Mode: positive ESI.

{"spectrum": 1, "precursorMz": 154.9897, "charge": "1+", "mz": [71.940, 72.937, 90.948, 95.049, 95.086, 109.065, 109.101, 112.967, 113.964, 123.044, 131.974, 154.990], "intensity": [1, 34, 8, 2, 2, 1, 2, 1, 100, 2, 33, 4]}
Likely inorganic or metal-containing ion. Confidence 0.80. Observed at 3.8 min.

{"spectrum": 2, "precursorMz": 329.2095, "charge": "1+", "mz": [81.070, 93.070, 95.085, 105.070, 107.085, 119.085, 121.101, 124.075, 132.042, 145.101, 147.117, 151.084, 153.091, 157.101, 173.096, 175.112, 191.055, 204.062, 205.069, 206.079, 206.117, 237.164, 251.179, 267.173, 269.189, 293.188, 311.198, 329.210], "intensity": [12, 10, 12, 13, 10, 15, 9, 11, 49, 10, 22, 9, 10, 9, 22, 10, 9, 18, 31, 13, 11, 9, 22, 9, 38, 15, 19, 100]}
Assigned ions: 269.189 C19H25O+, 173.096 C12H13O+, 147.117 C11H15+. Composition C21H29O3+; not identified further. Confidence 0.99. Observed at 3.7 min.
Structure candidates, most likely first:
- Tetrahydrocortisone, CC12CCC(O)CC1CCC1C2C(=O)CC2(C)C1CCC2(O)C(=O)CO as [M+H-2H2O]+ (7%)
- CC(=O)C1=CCC2C3CC(=O)C4(O)CC=CCC4(C)C3CCC12C as [M+H]+ (3%)
- other (90%)

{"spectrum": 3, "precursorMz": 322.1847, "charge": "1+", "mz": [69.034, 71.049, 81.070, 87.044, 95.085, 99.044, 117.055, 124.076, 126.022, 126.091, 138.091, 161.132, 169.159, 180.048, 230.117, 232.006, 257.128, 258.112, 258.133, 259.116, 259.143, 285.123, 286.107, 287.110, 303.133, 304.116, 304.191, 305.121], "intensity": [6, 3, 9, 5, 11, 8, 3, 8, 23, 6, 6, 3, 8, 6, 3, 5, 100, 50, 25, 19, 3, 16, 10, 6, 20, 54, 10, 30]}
Best ion formula, uncertain: C14H28NO7+. The call may need more than this one scan. Observed at 3.8 min.

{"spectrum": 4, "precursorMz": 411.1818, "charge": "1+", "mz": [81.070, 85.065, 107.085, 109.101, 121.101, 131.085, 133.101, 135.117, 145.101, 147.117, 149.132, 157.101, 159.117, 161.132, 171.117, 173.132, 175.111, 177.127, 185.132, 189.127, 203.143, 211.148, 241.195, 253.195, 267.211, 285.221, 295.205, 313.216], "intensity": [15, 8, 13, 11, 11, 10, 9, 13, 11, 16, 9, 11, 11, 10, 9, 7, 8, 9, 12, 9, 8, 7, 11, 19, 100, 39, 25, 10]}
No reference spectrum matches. Tentative formulas, best first: C21H31O6S+ (94% of fragment height). If right, neutral C21H30O6S, [M+H]+. Under C21H31O6S+: main product ions: 285.221 C20H29O+, 267.211 C20H27+, 253.195 C19H25+, 147.117 C11H15+. Observed at 3.8 min.

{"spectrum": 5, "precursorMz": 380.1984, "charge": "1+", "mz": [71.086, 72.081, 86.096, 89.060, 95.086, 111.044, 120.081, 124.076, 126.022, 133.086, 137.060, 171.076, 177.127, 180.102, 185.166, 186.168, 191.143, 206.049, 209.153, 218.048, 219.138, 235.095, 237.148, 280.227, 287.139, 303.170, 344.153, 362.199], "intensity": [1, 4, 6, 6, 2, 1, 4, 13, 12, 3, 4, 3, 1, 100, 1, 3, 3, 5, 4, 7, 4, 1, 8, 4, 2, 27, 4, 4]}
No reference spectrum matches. Tentative formulas, best first: C19H30N3O3S+ (84% of fragment height). Small ions: 124.076 C7H10NO+, 89.060 C4H9O2+, 86.096 C5H12N+. Observed at 3.6 min.

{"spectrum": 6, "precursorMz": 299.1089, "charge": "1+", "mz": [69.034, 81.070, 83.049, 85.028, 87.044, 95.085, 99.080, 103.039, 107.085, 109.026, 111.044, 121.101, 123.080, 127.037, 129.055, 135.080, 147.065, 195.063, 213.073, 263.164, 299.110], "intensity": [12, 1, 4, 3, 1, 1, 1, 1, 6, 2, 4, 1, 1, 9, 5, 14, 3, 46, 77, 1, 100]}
Fragments: 213.073 C8H14NaO5+, 195.063 C8H12NaO4+. Likely 3R-[3R-(3R-Hydroxybutyryloxy)-butyryloxy)buteric acid, CC(O)CC(=O)OC(C)CC(=O)OC(C)CC(=O)O (C12H20O7, [M+Na]+). Confidence 0.71. Observed at 3.8 min.
Structure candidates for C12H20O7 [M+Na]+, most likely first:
- 3R-[3R-(3R-Hydroxybutyryloxy)-butyryloxy)buteric acid, CC(O)CC(=O)OC(C)CC(=O)OC(C)CC(=O)O (71%)
- other (29%)

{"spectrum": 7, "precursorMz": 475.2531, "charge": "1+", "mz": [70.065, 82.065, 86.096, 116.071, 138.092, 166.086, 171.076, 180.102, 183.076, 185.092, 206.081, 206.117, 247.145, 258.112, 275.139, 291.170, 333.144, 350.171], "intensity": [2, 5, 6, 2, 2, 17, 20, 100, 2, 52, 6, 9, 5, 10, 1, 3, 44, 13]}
Ion C24H35N4O6+, likely [M+H]+ of C24H34N4O6; structure open. Confidence 0.76. Observed at 3.7 min.

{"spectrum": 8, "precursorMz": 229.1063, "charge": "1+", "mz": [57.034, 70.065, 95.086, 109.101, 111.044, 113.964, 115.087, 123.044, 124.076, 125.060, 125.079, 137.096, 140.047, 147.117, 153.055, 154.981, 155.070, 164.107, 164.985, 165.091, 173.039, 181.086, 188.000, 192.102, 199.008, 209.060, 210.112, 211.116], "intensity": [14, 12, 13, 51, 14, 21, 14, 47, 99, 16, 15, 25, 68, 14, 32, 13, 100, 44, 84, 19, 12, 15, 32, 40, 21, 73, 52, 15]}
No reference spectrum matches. No formula scored well. Precursor loses CH2O2 + H2O to 165.091. Small ions: 155.070 C8H11O3+, 124.076 C7H10NO+, 109.101 C8H13+. Observed at 3.7 min.

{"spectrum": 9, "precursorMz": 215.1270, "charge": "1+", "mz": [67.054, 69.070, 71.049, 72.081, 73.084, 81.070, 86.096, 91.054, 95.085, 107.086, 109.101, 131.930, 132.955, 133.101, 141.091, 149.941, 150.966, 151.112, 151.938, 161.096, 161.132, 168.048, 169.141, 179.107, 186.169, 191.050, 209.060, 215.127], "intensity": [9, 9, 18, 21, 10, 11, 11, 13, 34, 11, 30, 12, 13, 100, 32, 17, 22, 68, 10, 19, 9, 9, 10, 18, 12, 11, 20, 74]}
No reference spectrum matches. No formula scored well. Precursor loses 2 H2O to 179.107, 3 H2O to 161.096, CH2O2 + H2O to 151.112. Small ions: 151.112 C10H15O+, 141.091 C8H13O2+, 95.085 C7H11+. Observed at 3.8 min.

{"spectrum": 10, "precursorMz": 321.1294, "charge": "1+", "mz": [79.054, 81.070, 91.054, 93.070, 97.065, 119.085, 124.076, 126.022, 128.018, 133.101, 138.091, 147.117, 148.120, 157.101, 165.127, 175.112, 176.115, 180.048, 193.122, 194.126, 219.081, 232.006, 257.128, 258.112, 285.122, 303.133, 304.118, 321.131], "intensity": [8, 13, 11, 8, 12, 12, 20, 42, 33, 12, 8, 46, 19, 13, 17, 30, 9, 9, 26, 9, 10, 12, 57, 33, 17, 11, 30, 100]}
Best ion formula, uncertain: C15H22NaO6+. A better scan would help confirm this. Observed at 3.8 min.

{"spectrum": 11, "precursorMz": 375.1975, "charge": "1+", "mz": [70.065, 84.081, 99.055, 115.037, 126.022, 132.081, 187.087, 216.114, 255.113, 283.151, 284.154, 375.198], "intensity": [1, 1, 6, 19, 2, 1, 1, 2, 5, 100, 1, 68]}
Best ion formula, uncertain: C16H32NaO8+. Confidence 0.68. Observed at 3.6 min.

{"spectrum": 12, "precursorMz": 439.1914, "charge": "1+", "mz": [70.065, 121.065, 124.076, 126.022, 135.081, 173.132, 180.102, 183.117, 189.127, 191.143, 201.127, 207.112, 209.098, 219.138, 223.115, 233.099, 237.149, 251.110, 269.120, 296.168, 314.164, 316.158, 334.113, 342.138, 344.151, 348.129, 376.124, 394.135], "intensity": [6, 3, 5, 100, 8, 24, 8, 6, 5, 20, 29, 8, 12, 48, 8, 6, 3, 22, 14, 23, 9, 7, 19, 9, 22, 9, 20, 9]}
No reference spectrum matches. No formula scored well. Small ions: 173.132 C13H17+, 135.081 C9H11O+, 70.065 C4H8N+. Observed at 3.7 min.

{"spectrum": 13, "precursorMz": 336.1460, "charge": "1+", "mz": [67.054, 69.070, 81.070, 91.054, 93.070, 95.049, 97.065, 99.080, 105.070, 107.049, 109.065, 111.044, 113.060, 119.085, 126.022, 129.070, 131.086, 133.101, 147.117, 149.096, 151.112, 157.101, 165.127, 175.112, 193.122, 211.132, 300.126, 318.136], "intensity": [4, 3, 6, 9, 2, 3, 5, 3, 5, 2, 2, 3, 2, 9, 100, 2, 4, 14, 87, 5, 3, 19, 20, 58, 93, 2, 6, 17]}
Best ion formula, uncertain: C14H26NO6S+. Confidence 0.84. Observed at 3.8 min.

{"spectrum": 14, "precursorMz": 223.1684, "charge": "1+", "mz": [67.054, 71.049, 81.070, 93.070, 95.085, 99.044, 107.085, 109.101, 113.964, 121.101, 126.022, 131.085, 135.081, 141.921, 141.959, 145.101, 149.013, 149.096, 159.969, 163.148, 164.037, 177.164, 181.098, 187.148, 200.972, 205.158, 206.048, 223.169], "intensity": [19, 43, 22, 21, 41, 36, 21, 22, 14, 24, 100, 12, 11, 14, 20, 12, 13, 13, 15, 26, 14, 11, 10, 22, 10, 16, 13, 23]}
Composition C14H23O2+; not identified further. Confidence 1.00. Observed at 3.8 min.
Structure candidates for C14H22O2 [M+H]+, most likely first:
- Rishitin, C=C(C)C1CCC2=C(C1)C(C)C(O)C(O)C2 (9%)
- 5-(2,6,6-trimethyl-2-bicyclo[3.2.0]heptanyl)oxolan-2-one, CC1(C)CC2C1CCC2(C)C1CCC(=O)O1 (6%)
- C=C1CCC2C(CC2(C)C)C(=O)CCC1O (5%)
- 5-(2-cyclohexylidenepropyl)-5-methyloxolan-2-one, CC(CC1(C)CCC(=O)O1)=C1CCCCC1 (3%)
- other (77%)

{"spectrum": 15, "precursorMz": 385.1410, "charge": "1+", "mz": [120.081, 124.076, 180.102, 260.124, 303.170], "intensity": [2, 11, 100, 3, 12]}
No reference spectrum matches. Tentative formulas, best first: C17H25N2O6S+ (91% of fragment height). If right, neutral C17H24N2O6S, [M+H]+. Under C17H25N2O6S+: fragments: 303.170 C17H23N2O3+, 180.102 C10H14NO2+. Observed at 3.6 min.

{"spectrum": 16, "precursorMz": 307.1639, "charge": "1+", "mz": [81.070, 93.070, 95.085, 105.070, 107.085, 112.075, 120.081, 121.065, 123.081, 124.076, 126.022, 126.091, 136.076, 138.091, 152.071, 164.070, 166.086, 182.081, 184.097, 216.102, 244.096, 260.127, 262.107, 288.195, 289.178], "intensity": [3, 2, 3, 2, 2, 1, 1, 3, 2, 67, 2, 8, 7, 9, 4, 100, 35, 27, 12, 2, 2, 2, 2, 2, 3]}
Ion C16H23N2O4+, likely [M+H]+ of C16H22N2O4; structure open. A better scan would help confirm this. Confidence 0.80. Observed at 3.8 min.
Structure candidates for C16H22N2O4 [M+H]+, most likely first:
- CC(=O)NCCCC(NC(=O)CCc1ccccc1)C(=O)O (in silico) (12%)
- other (88%)

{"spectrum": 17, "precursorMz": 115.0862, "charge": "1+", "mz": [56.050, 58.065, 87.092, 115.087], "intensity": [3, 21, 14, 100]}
Fragments: 87.092 C4H11N2+, 58.065 C3H8N+, 56.050 C3H6N+. [M+H]+ of C5H10N2O; best candidate, uncertain: 1,3-Dimethyl-2-imidazolidinone, CN1CCN(C)C1=O. Confidence 0.68. Observed at 3.7 min.
Structure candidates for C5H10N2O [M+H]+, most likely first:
- 1,3-Dimethyl-2-imidazolidinone, CN1CCN(C)C1=O (68%)
- 1-methylpiperazin-2-one, CN1CCNCC1=O (7%)
- other (25%)

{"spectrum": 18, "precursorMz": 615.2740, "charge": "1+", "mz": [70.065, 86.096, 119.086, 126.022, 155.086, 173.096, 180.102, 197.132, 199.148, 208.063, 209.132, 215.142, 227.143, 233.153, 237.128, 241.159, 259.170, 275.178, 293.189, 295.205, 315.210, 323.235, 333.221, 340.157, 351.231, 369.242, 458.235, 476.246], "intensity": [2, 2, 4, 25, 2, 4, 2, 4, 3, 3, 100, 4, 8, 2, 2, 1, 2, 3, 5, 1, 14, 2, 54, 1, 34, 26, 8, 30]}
Best ion formula, uncertain: C27H40N6NaO9+. This ion alone may not settle the call. Confidence 0.56. Observed at 3.7 min.

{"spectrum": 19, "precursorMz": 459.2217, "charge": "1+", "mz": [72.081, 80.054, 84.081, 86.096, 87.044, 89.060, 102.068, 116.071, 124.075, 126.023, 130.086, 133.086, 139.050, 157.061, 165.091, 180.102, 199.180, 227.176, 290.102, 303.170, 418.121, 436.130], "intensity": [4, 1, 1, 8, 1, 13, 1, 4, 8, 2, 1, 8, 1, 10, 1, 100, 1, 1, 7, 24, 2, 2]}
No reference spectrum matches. Tentative formulas, best first: C23H31N4O6+ (84% of fragment height). Small ions: 157.061 C6H9N2O3+, 89.060 C4H9O2+, 86.096 C5H12N+. Observed at 3.8 min.

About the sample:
Source: Panthera tigris
Acquired on: Q Exactive
Method: LC-MS/MS, Q Exactive, DDA
Extract: 50% methanol
Material: feces
Dataset: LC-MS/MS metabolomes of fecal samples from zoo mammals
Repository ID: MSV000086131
